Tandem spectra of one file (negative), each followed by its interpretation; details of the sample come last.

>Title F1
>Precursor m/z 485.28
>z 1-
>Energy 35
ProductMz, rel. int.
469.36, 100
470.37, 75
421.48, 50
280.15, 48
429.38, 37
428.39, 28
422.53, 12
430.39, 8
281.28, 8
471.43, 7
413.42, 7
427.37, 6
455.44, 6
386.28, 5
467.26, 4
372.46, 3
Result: Ion formula probably C29H42O4P-. This spectrum alone may not be enough to confirm it. Observed at 104.3 min.

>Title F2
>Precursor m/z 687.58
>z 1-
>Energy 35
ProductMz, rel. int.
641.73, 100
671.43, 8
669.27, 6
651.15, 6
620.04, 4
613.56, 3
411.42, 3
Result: Ion formula probably C40H79O8-. This scan alone may not settle the call. Observed at 91.5 min.

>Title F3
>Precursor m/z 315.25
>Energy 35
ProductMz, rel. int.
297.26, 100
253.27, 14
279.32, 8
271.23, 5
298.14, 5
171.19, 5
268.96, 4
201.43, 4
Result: Ion formula probably C18H35O4-. This spectrum alone may not be enough to confirm it. Observed at 83.5 min.

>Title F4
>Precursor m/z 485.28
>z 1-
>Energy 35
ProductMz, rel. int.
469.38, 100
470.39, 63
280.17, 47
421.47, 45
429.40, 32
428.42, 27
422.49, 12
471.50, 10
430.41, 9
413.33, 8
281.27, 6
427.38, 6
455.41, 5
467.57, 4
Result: Ion formula probably C29H42O4P-. This spectrum alone may not be enough to confirm it. Observed at 103.9 min.

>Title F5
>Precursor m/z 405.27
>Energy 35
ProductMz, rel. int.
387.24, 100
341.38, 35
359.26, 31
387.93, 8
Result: Ion formula probably C21H41O5S-. This spectrum alone may not be enough to confirm it. Observed at 85.5 min.

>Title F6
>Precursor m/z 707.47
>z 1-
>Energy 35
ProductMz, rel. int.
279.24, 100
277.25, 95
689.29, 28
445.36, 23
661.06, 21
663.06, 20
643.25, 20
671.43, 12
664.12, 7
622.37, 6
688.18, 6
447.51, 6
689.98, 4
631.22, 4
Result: Ion formula probably C38H69NaO8P-. Another ion of the same compound would help confirm this. Observed at 84.8 min.

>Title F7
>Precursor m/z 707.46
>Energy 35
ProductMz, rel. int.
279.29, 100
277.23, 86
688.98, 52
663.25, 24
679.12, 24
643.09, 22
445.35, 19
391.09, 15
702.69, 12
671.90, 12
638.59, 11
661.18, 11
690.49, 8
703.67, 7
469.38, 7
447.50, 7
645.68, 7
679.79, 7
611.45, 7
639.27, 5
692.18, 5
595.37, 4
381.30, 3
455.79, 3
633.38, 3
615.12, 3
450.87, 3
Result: Ion formula probably C40H68O8P-. This scan alone may not settle the call. Observed at 82.6 min.

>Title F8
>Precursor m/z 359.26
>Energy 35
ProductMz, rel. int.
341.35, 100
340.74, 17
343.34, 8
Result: Ion formula probably C20H39O3S-. Another ion of the same compound would help confirm this. Observed at 79.7 min.

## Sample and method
MS platform: LTQ-FT (Thermo Fisher Scientific)
Sample: a blank or control run
Project: LC-MS analysis of parsley
Repository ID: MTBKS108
